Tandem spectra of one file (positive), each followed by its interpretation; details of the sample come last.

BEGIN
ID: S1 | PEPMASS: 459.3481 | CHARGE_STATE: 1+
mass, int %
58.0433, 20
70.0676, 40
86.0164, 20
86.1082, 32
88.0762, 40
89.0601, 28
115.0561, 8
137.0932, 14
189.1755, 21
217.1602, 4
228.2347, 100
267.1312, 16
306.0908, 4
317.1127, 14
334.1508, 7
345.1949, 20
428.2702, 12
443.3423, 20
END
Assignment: Fragments with one fitting formula: 89.0601 C4H9O2+, 88.0762 C4H10NO+. Often a marker: 89.0601 (polyethylene glycol unit); isomers are possible. Retention time: 166 s.

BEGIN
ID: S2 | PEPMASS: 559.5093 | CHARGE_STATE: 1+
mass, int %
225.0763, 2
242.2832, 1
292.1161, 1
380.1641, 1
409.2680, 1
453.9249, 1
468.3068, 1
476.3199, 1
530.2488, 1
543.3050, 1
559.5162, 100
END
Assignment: Best ion formula, uncertain: C34H68N2NaO2+. This ion alone may not settle the call. Retention time: 168 s.

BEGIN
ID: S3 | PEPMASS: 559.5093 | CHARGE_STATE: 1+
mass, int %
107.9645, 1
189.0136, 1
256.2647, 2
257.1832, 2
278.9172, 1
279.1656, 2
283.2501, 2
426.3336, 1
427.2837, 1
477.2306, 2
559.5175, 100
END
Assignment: Best ion formula, uncertain: C34H68N2NaO2+. This ion alone may not settle the call. Retention time: 168 s.

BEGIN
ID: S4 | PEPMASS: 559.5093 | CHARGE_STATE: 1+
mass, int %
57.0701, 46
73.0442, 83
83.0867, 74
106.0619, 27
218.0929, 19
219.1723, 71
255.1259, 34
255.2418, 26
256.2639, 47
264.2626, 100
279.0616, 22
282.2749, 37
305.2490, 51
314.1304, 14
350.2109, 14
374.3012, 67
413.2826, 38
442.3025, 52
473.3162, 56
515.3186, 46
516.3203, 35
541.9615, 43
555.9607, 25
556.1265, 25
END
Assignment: Best ion formula, uncertain: C34H68N2NaO2+. This ion alone may not settle the call. Retention time: 168 s.

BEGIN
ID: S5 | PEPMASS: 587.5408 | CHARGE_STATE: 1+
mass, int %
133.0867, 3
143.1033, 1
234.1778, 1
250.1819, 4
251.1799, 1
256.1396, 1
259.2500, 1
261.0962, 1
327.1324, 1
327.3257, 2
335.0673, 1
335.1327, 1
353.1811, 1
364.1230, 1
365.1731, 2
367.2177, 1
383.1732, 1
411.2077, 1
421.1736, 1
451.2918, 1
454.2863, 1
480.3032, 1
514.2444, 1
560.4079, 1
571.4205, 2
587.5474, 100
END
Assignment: Best ion formula, uncertain: C36H72N2NaO2+. This ion alone may not settle the call. Retention time: 168 s.

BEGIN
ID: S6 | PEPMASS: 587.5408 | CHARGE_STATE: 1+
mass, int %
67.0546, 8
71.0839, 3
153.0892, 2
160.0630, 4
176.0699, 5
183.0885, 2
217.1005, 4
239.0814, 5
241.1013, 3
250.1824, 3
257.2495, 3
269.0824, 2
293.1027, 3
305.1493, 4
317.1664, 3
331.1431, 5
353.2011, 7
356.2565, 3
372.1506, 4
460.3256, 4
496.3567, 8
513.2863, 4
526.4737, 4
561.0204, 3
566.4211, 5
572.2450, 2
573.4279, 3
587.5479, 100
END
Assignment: Best ion formula, uncertain: C36H72N2NaO2+. This ion alone may not settle the call. Retention time: 168 s.

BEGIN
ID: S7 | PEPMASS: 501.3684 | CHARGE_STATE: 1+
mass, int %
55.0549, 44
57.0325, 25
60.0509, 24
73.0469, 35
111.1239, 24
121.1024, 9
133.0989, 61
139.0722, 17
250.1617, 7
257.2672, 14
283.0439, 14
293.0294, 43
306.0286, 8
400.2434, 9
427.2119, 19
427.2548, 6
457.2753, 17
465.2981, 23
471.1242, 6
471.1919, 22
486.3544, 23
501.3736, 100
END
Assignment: Fragments with one fitting formula: 121.1024 C9H13+, 57.0325 C3H5O+, 55.0549 C4H7+. Retention time: 171 s.

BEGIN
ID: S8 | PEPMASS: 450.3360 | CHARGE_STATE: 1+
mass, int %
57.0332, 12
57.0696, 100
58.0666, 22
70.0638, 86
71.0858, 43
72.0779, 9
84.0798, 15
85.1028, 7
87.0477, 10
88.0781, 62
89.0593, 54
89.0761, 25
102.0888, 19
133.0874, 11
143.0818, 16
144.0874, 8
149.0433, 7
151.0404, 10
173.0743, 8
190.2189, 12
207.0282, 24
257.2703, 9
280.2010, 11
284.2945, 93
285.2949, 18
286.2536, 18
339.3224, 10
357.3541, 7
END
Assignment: Fragments with one fitting formula: 89.0593 C4H9O2+, 84.0798 C5H10N+, 71.0858 C5H11+, 70.0638 C4H8N+, 57.0696 C4H9+, 57.0332 C3H5O+. Often a marker: 89.0593 (polyethylene glycol unit), 84.0798 (lysine or pipecolate immonium), 70.0638 (proline immonium); isomers are possible. Retention time: 171 s.

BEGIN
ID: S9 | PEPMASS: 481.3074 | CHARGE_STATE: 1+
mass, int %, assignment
99.0071, 16, C4H3O3+
144.8767, 35, 
219.1753, 25, C15H23O+
361.2729, 50, 
365.2648, 31, 
421.2943, 100, 
422.2921, 21, 
423.3046, 31, C23H44NaO5+ (loss of C2H2O2)
439.3110, 26, 
440.0354, 17, 
END
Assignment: C25H46NaO7+; most likely C25H46O7 as [M+Na]+. No structure assigned. This scan alone may not settle the call. Estimated probability 0.84. Retention time: 172 s.
Chance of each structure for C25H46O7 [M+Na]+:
- CCCCCCCCCCCCCCCC(CC(=O)OC(CO)COC(C)=O)OC(C)=O (0.13)
- not listed (0.87)

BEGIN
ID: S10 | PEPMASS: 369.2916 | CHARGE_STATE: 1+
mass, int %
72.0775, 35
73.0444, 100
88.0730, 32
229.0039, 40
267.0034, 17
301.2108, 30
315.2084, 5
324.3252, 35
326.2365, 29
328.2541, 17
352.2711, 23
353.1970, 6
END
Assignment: Likely siloxane background ion. This scan alone may not settle the call. Estimated probability 0.93. Retention time: 174 s.

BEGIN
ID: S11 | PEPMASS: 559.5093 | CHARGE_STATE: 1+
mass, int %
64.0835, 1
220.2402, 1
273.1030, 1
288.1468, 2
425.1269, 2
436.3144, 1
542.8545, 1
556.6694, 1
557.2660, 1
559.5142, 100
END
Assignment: Best ion formula, uncertain: C34H68N2NaO2+. This ion alone may not settle the call. Retention time: 174 s.

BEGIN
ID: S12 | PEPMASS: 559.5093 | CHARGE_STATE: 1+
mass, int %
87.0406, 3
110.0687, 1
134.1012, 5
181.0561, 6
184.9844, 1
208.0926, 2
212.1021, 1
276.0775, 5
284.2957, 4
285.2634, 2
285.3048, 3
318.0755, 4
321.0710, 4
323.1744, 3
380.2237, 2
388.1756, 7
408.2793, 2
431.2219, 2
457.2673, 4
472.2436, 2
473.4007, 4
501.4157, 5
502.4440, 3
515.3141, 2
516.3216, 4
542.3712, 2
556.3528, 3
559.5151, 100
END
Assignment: Best ion formula, uncertain: C34H68N2NaO2+. This ion alone may not settle the call. Retention time: 174 s.

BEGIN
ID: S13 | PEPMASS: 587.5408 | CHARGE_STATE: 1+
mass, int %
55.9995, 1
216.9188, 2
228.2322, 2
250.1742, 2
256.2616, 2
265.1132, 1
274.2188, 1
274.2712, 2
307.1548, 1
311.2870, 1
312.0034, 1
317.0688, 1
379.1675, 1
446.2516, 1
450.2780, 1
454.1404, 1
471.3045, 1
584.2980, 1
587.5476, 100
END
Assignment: Best ion formula, uncertain: C36H72N2NaO2+. This ion alone may not settle the call. Retention time: 176 s.

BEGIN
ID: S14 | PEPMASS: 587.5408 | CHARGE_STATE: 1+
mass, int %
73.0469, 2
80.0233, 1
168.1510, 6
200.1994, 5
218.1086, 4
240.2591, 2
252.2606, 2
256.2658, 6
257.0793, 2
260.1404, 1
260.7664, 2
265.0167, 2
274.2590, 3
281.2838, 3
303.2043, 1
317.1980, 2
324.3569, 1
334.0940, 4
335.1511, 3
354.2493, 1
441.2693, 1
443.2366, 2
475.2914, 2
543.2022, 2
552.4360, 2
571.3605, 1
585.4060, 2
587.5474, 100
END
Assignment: Best ion formula, uncertain: C36H72N2NaO2+. This ion alone may not settle the call. Retention time: 176 s.

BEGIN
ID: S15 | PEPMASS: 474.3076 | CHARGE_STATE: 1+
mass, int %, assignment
250.0589, 4, 
306.1166, 2, 
362.1862, 17, C20H29NO3P+
363.1956, 3, 
363.9966, 3, 
418.2507, 51, C24H37NO3P+ (loss of C4H8)
419.2527, 10, 
420.2548, 2, 
474.3135, 100, C28H45NO3P+ (precursor)
END
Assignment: Best ion formula, uncertain: C28H45NO3P+. Estimated probability 0.53. Retention time: 177 s.
Chance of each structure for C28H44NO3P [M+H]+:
- CC(C)(C)c1ccc(OP(N)(=O)Oc2ccc(C(C)(C)C)cc2C(C)(C)C)c(C(C)(C)C)c1 (in silico) (0.13)
- not listed (0.87)

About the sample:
Organism or sample type: Antarctic bacteria
MS platform: Agilent QTOF
Study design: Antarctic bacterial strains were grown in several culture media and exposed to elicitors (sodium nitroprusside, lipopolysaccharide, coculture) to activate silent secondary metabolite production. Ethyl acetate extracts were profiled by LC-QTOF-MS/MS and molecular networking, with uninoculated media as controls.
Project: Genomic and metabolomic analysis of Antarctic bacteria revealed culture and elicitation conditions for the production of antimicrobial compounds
Tags: Metabolome, Antarctic, Bacteria
